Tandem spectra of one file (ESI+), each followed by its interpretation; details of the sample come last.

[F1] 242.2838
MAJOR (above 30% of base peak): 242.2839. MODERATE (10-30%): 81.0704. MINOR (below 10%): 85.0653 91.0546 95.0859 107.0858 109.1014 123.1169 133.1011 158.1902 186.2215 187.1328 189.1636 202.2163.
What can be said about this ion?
The ion is C16H36N+. RT 294 s.

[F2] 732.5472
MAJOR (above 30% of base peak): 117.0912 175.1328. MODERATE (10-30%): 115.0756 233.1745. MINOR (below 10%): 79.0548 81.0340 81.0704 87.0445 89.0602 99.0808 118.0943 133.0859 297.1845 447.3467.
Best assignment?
[M+NH4]+ of C36H74O13; best candidate, uncertain: PPG (12), CC(O)COC(C)COC(C)COC(C)COC(C)COC(C)COC(C)COC(C)COC(C)COC(C)COC(C)COC(C)CO. Class: Organooxygen compounds. RT 296 s.
Peak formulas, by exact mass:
79.0548 C6H7+
81.0340 C5H5O+
81.0704 C6H9+
87.0445 C4H7O2+
89.0602 C4H9O2+
99.0808 C6H11O+
115.0756 C6H11O2+
117.0912 C6H13O2+
133.0859 C6H13O3+
175.1328 C9H19O3+
233.1745 C12H25O4+
297.1845 C20H25O2+
Candidates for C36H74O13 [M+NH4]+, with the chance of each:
PPG (12), CC(O)COC(C)COC(C)COC(C)COC(C)COC(C)COC(C)COC(C)COC(C)COC(C)COC(C)COC(C)CO 67%
OCCCOCCCOCCCOCCCOCCCOCCCOCCCOCCCOCCCOCCCOCCCOCCCO 5%
something else 28%

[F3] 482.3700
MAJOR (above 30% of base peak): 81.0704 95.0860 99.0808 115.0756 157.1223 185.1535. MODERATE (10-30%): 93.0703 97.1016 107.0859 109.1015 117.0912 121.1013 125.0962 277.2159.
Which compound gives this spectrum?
C24H52NO8+; most likely C24H48O8 as [M+NH4]+. No structure assigned. A better scan would help confirm this. RT 291 s.
Peak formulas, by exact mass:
81.0704 C6H9+
93.0703 C7H9+
95.0860 C7H11+
97.1016 C7H13+
99.0808 C6H11O+
107.0859 C8H11+
109.1015 C8H13+
115.0756 C6H11O2+
117.0912 C6H13O2+
125.0962 C8H13O+
157.1223 C9H17O2+
185.1535 C11H21O2+

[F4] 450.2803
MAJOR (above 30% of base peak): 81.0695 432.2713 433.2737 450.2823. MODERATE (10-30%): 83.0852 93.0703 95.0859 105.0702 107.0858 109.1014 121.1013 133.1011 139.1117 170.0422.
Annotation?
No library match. Formula: undetermined. Neutral losses: H2O to 432.2713. Fragments with one fitting formula: 133.1011 C10H13+, 109.1014 C8H13+, 107.0858 C8H11+, 105.0702 C8H9+, 95.0859 C7H11+, 93.0703 C7H9+, 83.0852 C6H11+, 81.0695 C6H9+. RT 298 s.

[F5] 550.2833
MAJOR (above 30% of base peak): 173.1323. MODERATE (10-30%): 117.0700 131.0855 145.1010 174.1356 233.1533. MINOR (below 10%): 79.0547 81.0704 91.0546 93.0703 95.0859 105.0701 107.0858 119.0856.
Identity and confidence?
C25H44NO12+; most likely C25H40O12 as [M+NH4]+. No structure assigned. A better scan would help confirm this. RT 286 s.
Peak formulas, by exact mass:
79.0547 C6H7+
81.0704 C6H9+
91.0546 C7H7+
93.0703 C7H9+
95.0859 C7H11+
105.0701 C8H9+
107.0858 C8H11+
117.0700 C9H9+
119.0856 C9H11+
131.0855 C10H11+
145.1010 C11H13+
173.1323 C13H17+
233.1533 C15H21O2+

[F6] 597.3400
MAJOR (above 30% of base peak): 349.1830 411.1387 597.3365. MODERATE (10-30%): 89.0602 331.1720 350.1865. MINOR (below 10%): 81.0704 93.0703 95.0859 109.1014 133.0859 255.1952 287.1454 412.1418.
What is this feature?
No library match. Formula: undetermined. Fragments with one fitting formula: 133.0859 C6H13O3+, 95.0859 C7H11+, 89.0602 C4H9O2+, 81.0704 C6H9+. RT 278 s.

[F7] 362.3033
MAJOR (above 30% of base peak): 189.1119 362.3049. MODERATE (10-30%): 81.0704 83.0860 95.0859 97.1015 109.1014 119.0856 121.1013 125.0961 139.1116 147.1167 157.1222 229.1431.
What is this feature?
Best ion formula, uncertain: C23H40NO2+. A better scan would help confirm this. RT 289 s.
Peak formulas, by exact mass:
81.0704 C6H9+
83.0860 C6H11+
95.0859 C7H11+
97.1015 C7H13+
109.1014 C8H13+
119.0856 C9H11+
125.0961 C8H13O+
139.1116 C9H15O+
147.1167 C11H15+
157.1222 C9H17O2+
362.3049 precursor

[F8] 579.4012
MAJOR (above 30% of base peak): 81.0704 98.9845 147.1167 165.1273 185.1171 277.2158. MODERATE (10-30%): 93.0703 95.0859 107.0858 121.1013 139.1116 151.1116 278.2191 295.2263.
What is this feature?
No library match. Ranked ion formulas (unconfirmed): C30H60O8P+ (score 0.49, explains 95%). Fragments with one fitting formula: 147.1167 C11H15+, 107.0858 C8H11+, 95.0859 C7H11+, 93.0703 C7H9+, 81.0704 C6H9+. RT 287 s.

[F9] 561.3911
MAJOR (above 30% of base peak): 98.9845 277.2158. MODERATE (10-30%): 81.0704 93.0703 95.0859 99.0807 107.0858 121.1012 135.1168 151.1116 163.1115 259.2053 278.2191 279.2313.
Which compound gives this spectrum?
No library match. Ranked ion formulas (unconfirmed): C30H58O7P+ (score 0.58, explains 95%). Top candidate: [M+H]+ of C30H57O7P. Under C30H58O7P+: main product ions: 279.2313 C18H31O2+, 277.2158 C18H29O2+, 259.2053 C18H27O+, 163.1115 C11H15O+, 151.1116 C10H15O+, 135.1168 C10H15+, 107.0858 C8H11+, 99.0807 C6H11O+, 98.9845 H4O4P+, 95.0859 C7H11+, 93.0703 C7H9+, 81.0704 C6H9+. RT 287 s.

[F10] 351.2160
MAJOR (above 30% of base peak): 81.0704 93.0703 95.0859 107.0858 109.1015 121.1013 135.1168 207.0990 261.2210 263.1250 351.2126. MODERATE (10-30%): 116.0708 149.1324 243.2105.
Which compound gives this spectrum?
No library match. Formula: undetermined. Fragments with one fitting formula: 149.1324 C11H17+, 135.1168 C10H15+, 116.0708 C5H10NO2+, 109.1015 C8H13+, 107.0858 C8H11+, 95.0859 C7H11+, 93.0703 C7H9+, 81.0704 C6H9+. RT 297 s.

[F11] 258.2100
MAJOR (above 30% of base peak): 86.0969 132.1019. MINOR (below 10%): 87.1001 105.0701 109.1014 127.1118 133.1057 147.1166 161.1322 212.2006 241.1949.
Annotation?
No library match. Formula: undetermined. RT 279 s.

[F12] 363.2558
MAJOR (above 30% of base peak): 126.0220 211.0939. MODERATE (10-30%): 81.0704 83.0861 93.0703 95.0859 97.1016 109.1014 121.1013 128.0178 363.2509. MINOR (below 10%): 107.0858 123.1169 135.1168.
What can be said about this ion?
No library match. Formula: undetermined. Fragments with one fitting formula: 135.1168 C10H15+, 123.1169 C9H15+, 109.1014 C8H13+, 107.0858 C8H11+, 97.1016 C7H13+, 95.0859 C7H11+, 93.0703 C7H9+, 83.0861 C6H11+, 81.0704 C6H9+. RT 292 s.

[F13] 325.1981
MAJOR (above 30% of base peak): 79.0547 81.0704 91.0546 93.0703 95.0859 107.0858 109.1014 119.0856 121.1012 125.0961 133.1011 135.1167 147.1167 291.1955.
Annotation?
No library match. Formula: undetermined. Fragments with one fitting formula: 147.1167 C11H15+, 135.1167 C10H15+, 133.1011 C10H13+, 125.0961 C8H13O+, 119.0856 C9H11+, 109.1014 C8H13+, 107.0858 C8H11+, 95.0859 C7H11+, 93.0703 C7H9+, 91.0546 C7H7+, 81.0704 C6H9+, 79.0547 C6H7+. RT 282 s.

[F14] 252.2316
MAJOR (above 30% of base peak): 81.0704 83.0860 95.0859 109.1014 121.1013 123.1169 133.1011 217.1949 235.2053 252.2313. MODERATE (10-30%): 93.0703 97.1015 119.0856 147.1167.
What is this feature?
A weak lead: FA 16:2 amide, C16H29NO, [M+H]+. RT 283 s.
Peak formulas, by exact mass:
81.0704 C6H9+
83.0860 C6H11+
93.0703 C7H9+
95.0859 C7H11+
97.1015 C7H13+
109.1014 C8H13+
119.0856 C9H11+
123.1169 C9H15+
133.1011 C10H13+
217.1949 C16H25+
235.2053 C16H27O+
252.2313 precursor

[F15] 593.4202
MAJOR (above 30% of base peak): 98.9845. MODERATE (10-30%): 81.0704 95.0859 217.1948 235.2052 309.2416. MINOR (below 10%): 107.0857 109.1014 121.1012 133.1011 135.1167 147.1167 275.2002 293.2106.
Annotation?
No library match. Formula: undetermined. Fragments with one fitting formula: 135.1167 C10H15+, 133.1011 C10H13+, 109.1014 C8H13+, 95.0859 C7H11+, 81.0704 C6H9+. RT 287 s.

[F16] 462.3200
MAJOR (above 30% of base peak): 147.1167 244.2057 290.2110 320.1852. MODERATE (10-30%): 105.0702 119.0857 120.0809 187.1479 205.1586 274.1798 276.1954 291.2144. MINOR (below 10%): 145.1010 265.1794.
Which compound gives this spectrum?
Best ion formula, uncertain: C27H44NO5+. RT 279 s.
Peak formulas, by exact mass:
105.0702 C8H9+
119.0857 C9H11+
120.0809 C8H10N+
145.1010 C11H13+
147.1167 C11H15+
187.1479 C14H19+
205.1586 C14H21O+
244.2057 C17H26N+
265.1794 C16H25O3+
274.1798 C17H24NO2+
276.1954 C17H26NO2+
290.2110 C18H28NO2+
320.1852 C18H26NO4+

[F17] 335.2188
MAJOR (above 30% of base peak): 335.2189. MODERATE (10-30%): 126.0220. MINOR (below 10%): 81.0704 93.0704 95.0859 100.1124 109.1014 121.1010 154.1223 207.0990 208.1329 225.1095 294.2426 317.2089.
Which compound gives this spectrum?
C18H32NaO4+; most likely C18H32O4 as [M+Na]+. No structure assigned. RT 288 s.

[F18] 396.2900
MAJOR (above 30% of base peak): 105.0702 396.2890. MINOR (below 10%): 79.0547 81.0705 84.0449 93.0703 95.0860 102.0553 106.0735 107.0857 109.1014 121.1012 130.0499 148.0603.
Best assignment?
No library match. Ranked ion formulas (unconfirmed): C26H38NO2+ (score 0.75, explains 83%). Under C26H38NO2+: peaks explained: 109.1014 C8H13+, 107.0857 C8H11+, 105.0702 C8H9+, 102.0553 C4H8NO2+, 95.0860 C7H11+, 93.0703 C7H9+, 84.0449 C4H6NO+, 81.0705 C6H9+, 79.0547 C6H7+. RT 283 s.

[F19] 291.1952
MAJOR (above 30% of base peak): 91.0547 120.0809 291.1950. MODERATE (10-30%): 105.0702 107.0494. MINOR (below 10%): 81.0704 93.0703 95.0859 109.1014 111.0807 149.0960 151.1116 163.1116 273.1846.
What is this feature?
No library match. Formula: undetermined. Fragments with one fitting formula: 111.0807 C7H11O+, 109.1014 C8H13+, 107.0494 C7H7O+, 105.0702 C8H9+, 95.0859 C7H11+, 93.0703 C7H9+, 91.0547 C7H7+, 81.0704 C6H9+. RT 291 s.

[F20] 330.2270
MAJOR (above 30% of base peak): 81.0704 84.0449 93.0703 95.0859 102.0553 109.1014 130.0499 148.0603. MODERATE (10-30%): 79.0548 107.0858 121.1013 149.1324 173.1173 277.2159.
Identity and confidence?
[M+H]+ of C17H31NO5; probably glutamate dodecanoic acid, CCCCCCCCCCCC(=O)NC(CCC(=O)O)C(=O)O or a near isomer. Class: Carboxylic acids and derivatives. RT 291 s.
Peak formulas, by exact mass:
79.0548 C6H7+
81.0704 C6H9+
84.0449 C4H6NO+
93.0703 C7H9+
95.0859 C7H11+
102.0553 C4H8NO2+
107.0858 C8H11+
109.1014 C8H13+
130.0499 C5H8NO3+
148.0603 C5H10NO4+
149.1324 C11H17+
173.1173 C9H17O3+
Candidates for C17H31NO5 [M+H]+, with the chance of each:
glutamate dodecanoic acid, CCCCCCCCCCCC(=O)NC(CCC(=O)O)C(=O)O 76%
something else 24%

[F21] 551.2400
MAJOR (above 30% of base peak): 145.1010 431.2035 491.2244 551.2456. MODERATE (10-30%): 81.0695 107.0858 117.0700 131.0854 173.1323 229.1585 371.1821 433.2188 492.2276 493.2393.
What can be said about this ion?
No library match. Formula: undetermined. Fragments with one fitting formula: 173.1323 C13H17+, 145.1010 C11H13+, 131.0854 C10H11+, 117.0700 C9H9+, 107.0858 C8H11+, 81.0695 C6H9+. RT 282 s.

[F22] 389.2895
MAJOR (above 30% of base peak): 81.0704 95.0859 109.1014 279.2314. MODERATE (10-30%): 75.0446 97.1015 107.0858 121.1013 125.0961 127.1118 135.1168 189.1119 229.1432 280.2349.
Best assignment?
A weak lead: MG 18:1;O2, C21H40O6, [M+H]+. RT 289 s.
Peak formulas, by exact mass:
75.0446 C3H7O2+
81.0704 C6H9+
95.0859 C7H11+
97.1015 C7H13+
107.0858 C8H11+
109.1014 C8H13+
125.0961 C8H13O+
127.1118 C8H15O+
135.1168 C10H15+
189.1119 C9H17O4+
229.1432 C12H21O4+
279.2314 C18H31O2+

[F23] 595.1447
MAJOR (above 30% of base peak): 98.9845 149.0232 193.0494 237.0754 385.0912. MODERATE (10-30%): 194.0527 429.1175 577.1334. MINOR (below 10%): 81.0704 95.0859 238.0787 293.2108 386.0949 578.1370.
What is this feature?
[M+H]+ of C30H26O13; best candidate, uncertain: O=C(O)c1ccc(C(=O)OCCOC(=O)c2ccc(C(=O)OCCOC(=O)c3ccc(C(=O)OCCO)cc3)cc2)cc1. RT 285 s.
Peak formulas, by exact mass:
81.0704 C6H9+
95.0859 C7H11+
149.0232 C8H5O3+
193.0494 C10H9O4+
237.0754 C12H13O5+
385.0912 C20H17O8+
429.1175 C22H21O9+
577.1334 C30H25O12+
Candidates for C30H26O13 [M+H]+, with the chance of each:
O=C(O)c1ccc(C(=O)OCCOC(=O)c2ccc(C(=O)OCCOC(=O)c3ccc(C(=O)OCCO)cc3)cc2)cc1 58%
something else 42%

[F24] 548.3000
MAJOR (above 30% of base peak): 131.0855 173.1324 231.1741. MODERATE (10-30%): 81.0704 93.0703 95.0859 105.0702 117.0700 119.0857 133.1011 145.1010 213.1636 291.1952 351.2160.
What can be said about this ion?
Best ion formula, uncertain: C25H46N3O8S+. The call may need more than this one scan. RT 290 s.
Peak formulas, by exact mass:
81.0704 C6H9+
93.0703 C7H9+
95.0859 C7H11+
105.0702 C8H9+
117.0700 C9H9+
119.0857 C9H11+
131.0855 C10H11+
133.1011 C10H13+
145.1010 C11H13+
173.1324 C13H17+
213.1636 C16H21+
231.1741 C16H23O+
291.1952 C18H27O3+

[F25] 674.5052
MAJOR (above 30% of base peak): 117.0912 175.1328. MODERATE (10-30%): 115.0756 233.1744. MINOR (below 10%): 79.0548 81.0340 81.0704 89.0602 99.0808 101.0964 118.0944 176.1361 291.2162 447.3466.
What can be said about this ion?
[M+NH4]+ of C33H68O12; best candidate, uncertain: PPG (11), CC(O)COC(C)COC(C)COC(C)COC(C)COC(C)COC(C)COC(C)COC(C)COC(C)COC(C)CO. Class: Organooxygen compounds. RT 285 s.
Peak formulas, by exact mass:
81.0340 C5H5O+
81.0704 C6H9+
89.0602 C4H9O2+
99.0808 C6H11O+
115.0756 C6H11O2+
117.0912 C6H13O2+
175.1328 C9H19O3+
233.1744 C12H25O4+
Candidates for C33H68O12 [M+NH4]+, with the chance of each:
PPG (11), CC(O)COC(C)COC(C)COC(C)COC(C)COC(C)COC(C)COC(C)COC(C)COC(C)COC(C)CO 69%
something else 31%

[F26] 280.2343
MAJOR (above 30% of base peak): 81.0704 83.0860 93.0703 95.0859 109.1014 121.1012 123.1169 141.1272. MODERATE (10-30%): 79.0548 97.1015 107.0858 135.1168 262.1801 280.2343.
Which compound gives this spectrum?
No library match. Formula: undetermined. Fragments with one fitting formula: 97.1015 C7H13+, 79.0548 C6H7+. RT 296 s.

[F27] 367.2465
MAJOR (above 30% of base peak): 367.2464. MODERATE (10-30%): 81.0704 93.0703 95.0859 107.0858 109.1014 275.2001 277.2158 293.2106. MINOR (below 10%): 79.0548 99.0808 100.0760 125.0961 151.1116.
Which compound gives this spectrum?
Best ion formula, uncertain: C21H35O5+. RT 286 s.
Peak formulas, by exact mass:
79.0548 C6H7+
81.0704 C6H9+
93.0703 C7H9+
95.0859 C7H11+
99.0808 C6H11O+
107.0858 C8H11+
109.1014 C8H13+
125.0961 C8H13O+
151.1116 C10H15O+
275.2001 C18H27O2+
277.2158 C18H29O2+
293.2106 C18H29O3+
367.2464 precursor

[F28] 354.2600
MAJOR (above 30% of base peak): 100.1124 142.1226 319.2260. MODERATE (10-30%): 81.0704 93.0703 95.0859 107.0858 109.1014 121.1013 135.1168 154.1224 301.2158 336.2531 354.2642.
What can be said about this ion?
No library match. Ranked ion formulas (unconfirmed): C18H37NNaO4+ (score 0.09, explains 91%). Fragments with one fitting formula: 135.1168 C10H15+, 109.1014 C8H13+, 107.0858 C8H11+, 100.1124 C6H14N+, 95.0859 C7H11+, 93.0703 C7H9+, 81.0704 C6H9+. RT 295 s.

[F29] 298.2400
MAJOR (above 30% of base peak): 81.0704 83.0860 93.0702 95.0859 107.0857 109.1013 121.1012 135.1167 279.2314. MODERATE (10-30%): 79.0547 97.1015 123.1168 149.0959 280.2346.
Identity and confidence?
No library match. Formula: undetermined. Fragments with one fitting formula: 97.1015 C7H13+, 95.0859 C7H11+, 93.0702 C7H9+, 83.0860 C6H11+, 81.0704 C6H9+, 79.0547 C6H7+. RT 284 s.

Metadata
Species: Homo sapiens
Instrument: Q Exactive
Preparation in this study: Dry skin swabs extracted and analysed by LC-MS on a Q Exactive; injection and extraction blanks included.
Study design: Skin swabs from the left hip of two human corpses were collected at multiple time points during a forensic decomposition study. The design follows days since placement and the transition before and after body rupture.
This injection: clinical group: post rupture; material: skin swab, left hip (dry swab); time: 18 days since placement
Project: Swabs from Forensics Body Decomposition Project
